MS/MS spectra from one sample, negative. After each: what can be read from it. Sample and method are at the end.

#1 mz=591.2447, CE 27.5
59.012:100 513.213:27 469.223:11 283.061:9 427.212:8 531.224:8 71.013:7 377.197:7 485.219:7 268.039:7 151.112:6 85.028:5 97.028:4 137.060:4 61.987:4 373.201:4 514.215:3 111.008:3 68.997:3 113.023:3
Ion formula C30H39O12-; adduct and structure open.

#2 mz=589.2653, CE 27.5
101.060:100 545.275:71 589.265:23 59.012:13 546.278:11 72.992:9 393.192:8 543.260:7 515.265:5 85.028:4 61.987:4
Ion formula C31H41O11-; adduct and structure open.

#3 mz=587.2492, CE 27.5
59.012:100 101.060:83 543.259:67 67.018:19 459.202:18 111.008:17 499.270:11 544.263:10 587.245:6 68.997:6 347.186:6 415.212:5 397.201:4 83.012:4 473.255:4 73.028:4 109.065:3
Likely formula C31H40O11 ([M-H]-, ion C31H39O11-).

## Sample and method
Study organism: Citrus trifoliata
Mass spectrometer: Q Exactive
Dataset: Reference metabolome of Citrus trifoliata, several tissues, redundant spectra removed
